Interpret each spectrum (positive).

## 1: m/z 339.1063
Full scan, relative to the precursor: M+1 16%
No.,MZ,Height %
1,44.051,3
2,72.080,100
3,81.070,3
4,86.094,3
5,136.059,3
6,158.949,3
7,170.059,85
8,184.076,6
[2M+H]+ of C4H12NO4P; best candidate, uncertain: Demanyl phosphate, CN(C)CCOP(=O)(O)O. Another ion of the same compound would help confirm this. Estimated probability 0.63. tR 480 s.
Assigned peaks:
  72.080 = C4H10N+
  170.059 = C4H13NO4P+

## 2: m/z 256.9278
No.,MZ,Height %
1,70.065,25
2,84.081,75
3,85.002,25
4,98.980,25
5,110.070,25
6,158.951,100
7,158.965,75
Likely inorganic or metal-containing ion. A better scan would help confirm this. Estimated probability 0.78. The spectrum may be mixed. tR 481 s.

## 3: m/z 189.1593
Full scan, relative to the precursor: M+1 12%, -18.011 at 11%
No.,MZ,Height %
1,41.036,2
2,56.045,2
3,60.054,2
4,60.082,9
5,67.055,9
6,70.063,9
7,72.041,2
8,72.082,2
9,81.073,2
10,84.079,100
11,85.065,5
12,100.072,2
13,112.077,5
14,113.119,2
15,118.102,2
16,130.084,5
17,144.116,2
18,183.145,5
Tentative composition C9H21N2O2+. This spectrum alone may not be enough to confirm it. Some main peaks are unassigned, so the spectrum may be mixed. tR 483 s.

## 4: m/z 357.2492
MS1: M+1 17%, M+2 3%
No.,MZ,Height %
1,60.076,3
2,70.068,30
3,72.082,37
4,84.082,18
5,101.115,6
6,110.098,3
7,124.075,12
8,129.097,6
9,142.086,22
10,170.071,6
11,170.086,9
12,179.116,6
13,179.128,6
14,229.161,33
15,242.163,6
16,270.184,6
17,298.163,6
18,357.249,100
Likely formula C17H32N4O4 ([M+H]+, ion C17H33N4O4+). This spectrum alone may not be enough to confirm it. Estimated probability 0.70. tR 484 s.
Assigned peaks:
  72.082 = C4H10N+
  84.082 = C5H10N+
  124.075 = C7H10NO+
  142.086 = C7H12NO2+
  170.071 = C10H8N3+
  179.116 = C10H15N2O+
  242.163 = C15H20N3+
  357.249 = C17H33N4O4+ precursor

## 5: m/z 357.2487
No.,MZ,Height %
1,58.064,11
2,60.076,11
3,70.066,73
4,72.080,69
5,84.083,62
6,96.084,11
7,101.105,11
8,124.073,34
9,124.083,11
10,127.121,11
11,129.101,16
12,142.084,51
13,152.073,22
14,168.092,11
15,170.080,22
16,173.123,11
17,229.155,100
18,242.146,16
Candidate ion formulas, none certain: C17H33N4O4+ (63% of fragment height). The first would be C17H32N4O4 as [M+H]+. Under C17H33N4O4+: main product ions: 229.155 C11H21N2O3+, 170.080 C8H12NO3+, 129.101 C6H13N2O+, 72.080 C4H10N+, 70.066 C4H8N+, 58.064 C3H8N+. tR 486 s.

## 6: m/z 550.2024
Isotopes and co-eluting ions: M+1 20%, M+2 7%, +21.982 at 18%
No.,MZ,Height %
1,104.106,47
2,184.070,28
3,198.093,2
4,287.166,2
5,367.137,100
Fragments with one fitting formula: 104.106 C5H14NO+. Often a marker: 104.106 (choline); isomers are possible. Candidate ion formulas, none certain: C25H32N3O11+ (100% of fragment height). tR 495 s.

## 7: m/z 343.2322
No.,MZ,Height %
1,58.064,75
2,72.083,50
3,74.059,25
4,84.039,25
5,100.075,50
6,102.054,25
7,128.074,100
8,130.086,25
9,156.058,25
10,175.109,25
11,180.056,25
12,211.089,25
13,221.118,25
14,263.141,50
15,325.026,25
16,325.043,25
Fragments with one fitting formula: 102.054 C4H8NO2+, 74.059 C3H8NO+, 58.064 C3H8N+. The spectrum may be mixed. tR 484 s.

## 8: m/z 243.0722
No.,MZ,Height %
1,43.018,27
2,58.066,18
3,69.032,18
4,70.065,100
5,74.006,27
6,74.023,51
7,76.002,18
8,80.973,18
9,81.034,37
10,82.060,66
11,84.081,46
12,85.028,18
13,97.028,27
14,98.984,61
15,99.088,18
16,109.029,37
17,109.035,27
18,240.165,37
Fragments with one fitting formula: 84.081 C5H10N+, 74.023 C2H4NO2+, 70.065 C4H8N+, 58.066 C3H8N+, 43.018 C2H3O+. Often a marker: 84.081 (lysine or pipecolate immonium), 70.065 (proline immonium); isomers are possible. The spectrum may be mixed. tR 481 s.

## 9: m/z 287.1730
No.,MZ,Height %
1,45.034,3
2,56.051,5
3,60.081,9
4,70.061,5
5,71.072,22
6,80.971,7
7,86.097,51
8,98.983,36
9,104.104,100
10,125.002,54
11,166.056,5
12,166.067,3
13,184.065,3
Fragments with one fitting formula: 86.097 C5H12N+, 60.081 C3H10N+. Often a marker: 86.097 (leucine or isoleucine immonium); isomers are possible. tR 493 s.

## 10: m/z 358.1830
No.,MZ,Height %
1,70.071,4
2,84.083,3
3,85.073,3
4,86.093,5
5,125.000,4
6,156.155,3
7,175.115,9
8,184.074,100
Candidate ion formulas, none certain: C21H28NO2S+ (49% of fragment height). tR 493 s.

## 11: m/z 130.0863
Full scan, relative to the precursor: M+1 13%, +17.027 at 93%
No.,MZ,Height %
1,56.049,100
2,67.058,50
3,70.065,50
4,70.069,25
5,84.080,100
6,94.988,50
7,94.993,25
Likely formula C6H11NO2 ([M+H]+, ion C6H12NO2+). Estimated probability 0.81. tR 485 s.
Ranked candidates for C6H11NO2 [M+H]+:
  6% 2-iminohexanoic acid, CCCCC(=N)C(=O)O
  5% 2-imino-3-methylpentanoic acid, CCC(C)C(=N)C(=O)O
  89% other
Assigned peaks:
  56.049 = C3H6N+
  70.065 = C4H8N+
  84.080 = C5H10N+

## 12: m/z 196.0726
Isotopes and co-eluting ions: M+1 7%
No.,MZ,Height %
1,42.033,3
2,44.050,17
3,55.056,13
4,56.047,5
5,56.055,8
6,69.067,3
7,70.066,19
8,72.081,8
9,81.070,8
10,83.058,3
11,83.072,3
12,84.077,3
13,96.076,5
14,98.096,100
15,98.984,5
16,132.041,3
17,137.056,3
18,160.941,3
Likely formula C6H14NO4P ([M+H]+, ion C6H15NO4P+). Estimated probability 0.78. tR 480 s.
Assigned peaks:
  44.050 = C2H6N+
  70.066 = C4H8N+
  72.081 = C4H10N+
  81.070 = C6H9+
  98.096 = C6H12N+
  98.984 = H4O4P+

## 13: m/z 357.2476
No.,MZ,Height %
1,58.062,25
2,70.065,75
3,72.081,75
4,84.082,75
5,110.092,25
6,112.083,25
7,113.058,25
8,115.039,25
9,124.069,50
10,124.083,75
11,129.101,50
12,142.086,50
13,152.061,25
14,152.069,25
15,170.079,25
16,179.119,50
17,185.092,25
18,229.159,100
Tentative composition C17H33N4O4+. This spectrum alone may not be enough to confirm it. Estimated probability 0.64. tR 480 s.
Assigned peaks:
  70.065 = C4H8N+
  72.081 = C4H10N+
  84.082 = C5H10N+
  115.039 = C5H7O3+
  129.101 = C6H13N2O+
  142.086 = C7H12NO2+
  152.069 = C8H10NO2+
  179.119 = C10H15N2O+
  185.092 = C8H13N2O3+

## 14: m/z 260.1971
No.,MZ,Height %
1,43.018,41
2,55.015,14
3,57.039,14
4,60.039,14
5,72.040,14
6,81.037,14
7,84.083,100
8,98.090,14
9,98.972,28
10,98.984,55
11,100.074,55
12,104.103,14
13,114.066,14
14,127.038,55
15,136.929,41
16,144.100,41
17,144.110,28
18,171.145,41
The ion is C12H26N3O3+. A better scan would help confirm this. Some main peaks are unassigned, so the spectrum may be mixed. tR 484 s.

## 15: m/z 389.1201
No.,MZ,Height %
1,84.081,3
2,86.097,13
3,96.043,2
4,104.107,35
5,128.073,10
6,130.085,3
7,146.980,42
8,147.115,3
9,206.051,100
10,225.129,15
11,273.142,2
Tentative composition C10H28N2NaO8P2+. Another ion of the same compound would help confirm this. Estimated probability 0.79. tR 495 s.
Assigned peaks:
  86.097 = C5H12N+
  104.107 = C5H14NO+

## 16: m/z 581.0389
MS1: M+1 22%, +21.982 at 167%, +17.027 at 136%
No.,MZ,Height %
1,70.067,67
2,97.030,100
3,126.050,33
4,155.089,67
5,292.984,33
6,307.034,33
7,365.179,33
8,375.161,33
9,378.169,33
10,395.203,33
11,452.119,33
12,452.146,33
The ion is C15H23N2O18P2+. A better scan would help confirm this. tR 482 s.

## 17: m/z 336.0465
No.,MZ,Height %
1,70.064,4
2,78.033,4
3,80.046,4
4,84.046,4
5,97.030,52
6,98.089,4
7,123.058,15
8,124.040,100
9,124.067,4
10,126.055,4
[M+H]+ of C11H14NO9P, probably nicotinate mononucleotide, O=C([O-])c1ccc[n+](C2OC(COP(=O)(O)O)C(O)C2O)c1. Estimated probability 0.85. tR 480 s.
Ranked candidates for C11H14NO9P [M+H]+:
  85% nicotinate mononucleotide, O=C([O-])c1ccc[n+](C2OC(COP(=O)(O)O)C(O)C2O)c1
  5% O=C(O)c1cccc[n+]1C1OC(COP(=O)([O-])O)C(O)C1O
  5% O=C(OC1OC(COP(=O)(O)O)C(O)C1O)c1cccnc1
  5% other
Assigned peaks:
  124.040 = C6H6NO2+

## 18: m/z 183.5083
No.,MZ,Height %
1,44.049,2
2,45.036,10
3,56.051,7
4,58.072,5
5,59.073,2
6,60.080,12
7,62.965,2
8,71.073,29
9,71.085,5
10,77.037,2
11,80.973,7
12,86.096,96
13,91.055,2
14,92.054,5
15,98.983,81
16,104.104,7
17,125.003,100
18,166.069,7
No annotation. The spectrum may be mixed. tR 489 s.

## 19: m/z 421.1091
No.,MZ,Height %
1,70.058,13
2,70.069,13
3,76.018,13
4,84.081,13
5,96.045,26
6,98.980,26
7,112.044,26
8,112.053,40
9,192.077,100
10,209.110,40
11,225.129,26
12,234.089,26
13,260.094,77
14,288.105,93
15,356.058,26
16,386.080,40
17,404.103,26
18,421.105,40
Fragments with one fitting formula: 96.045 C5H6NO+, 84.081 C5H10N+. tR 482 s.

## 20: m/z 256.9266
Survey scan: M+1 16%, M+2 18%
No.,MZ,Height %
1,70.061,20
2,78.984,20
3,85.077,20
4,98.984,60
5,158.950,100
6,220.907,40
Likely inorganic or metal-containing ion. Estimated probability 0.80. tR 484 s.

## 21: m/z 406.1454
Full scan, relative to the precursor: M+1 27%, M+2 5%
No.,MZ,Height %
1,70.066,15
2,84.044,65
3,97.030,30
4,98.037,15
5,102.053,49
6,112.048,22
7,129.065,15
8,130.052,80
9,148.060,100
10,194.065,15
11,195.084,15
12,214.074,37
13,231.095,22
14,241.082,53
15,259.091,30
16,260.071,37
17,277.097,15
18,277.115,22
[M+H]+ of C15H23N3O10; best candidate, uncertain: H-gamma-Glu-gamma-Glu-Glu-OH, NC(CCC(=O)NC(CCC(=O)NC(CCC(=O)O)C(=O)O)C(=O)O)C(=O)O. Likely class: Carboxylic acids and derivatives. A better scan would help confirm this. Estimated probability 0.51. tR 487 s.
Ranked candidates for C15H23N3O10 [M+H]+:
  51% H-gamma-Glu-gamma-Glu-Glu-OH, NC(CCC(=O)NC(CCC(=O)NC(CCC(=O)O)C(=O)O)C(=O)O)C(=O)O
  5% H-Glu-Glu-Glu-OH, NC(CCC(=O)O)C(=O)NC(CCC(=O)O)C(=O)NC(CCC(=O)O)C(=O)O
  4% NC(CCC(=O)NC(CCC(=O)O)C(=O)NC(CCC(=O)O)C(=O)O)C(=O)O
  3% NC(CCC(=O)O)C(=O)NC(CCC(=O)NC(CCC(=O)O)C(=O)O)C(=O)O
  37% other
Assigned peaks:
  70.066 = C4H8N+
  84.044 = C4H6NO+
  129.065 = C5H9N2O2+
  148.060 = C5H10NO4+
  194.065 = C6H12NO6+
  241.082 = C10H13N2O5+
  259.091 = C10H15N2O6+
  260.071 = C5H14N3O9+

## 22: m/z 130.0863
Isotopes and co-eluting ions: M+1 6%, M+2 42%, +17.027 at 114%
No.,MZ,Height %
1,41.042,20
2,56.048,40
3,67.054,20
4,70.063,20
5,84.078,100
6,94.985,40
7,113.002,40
The ion is C6H12NO2+. Some main peaks are unassigned, so the spectrum may be mixed. tR 483 s.

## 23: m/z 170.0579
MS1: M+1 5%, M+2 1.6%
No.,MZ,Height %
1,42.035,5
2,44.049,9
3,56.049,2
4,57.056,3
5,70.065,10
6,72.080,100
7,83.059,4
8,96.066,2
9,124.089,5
[M+H]+ of C4H12NO4P, probably Demanyl phosphate, CN(C)CCOP(=O)(O)O. Estimated probability 0.79. tR 480 s.
Ranked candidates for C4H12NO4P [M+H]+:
  79% Demanyl phosphate, CN(C)CCOP(=O)(O)O
  21% other
Assigned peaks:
  44.049 = C2H6N+
  70.065 = C4H8N+
  72.080 = C4H10N+

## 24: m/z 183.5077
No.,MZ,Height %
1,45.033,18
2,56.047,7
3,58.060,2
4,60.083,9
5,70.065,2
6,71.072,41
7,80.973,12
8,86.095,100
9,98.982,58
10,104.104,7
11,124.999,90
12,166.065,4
No annotation. The spectrum may be mixed. tR 491 s.

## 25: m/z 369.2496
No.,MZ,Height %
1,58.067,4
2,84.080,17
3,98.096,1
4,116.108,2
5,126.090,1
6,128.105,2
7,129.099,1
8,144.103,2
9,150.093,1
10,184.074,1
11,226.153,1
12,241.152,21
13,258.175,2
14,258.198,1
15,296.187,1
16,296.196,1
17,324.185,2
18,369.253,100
Fragments with one fitting formula: 144.103 C7H14NO2+, 84.080 C5H10N+. Often a marker: 84.080 (lysine or pipecolate immonium); isomers are possible. tR 489 s.

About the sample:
Source: Homo sapiens
MS platform: ABI Sciex 6600 TripleTOF
Study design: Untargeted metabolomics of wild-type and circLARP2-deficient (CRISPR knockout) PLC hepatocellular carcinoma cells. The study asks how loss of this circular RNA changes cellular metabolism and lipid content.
Run details: strain: PLC/PRF/5 (PLC) hepatocellular carcinoma cell line; genotype: wild type; material: Cultured cells; chromatography: HILIC; ACQUITY UPLC BEH Amide (100 x 2.1mm,1.7um)
Data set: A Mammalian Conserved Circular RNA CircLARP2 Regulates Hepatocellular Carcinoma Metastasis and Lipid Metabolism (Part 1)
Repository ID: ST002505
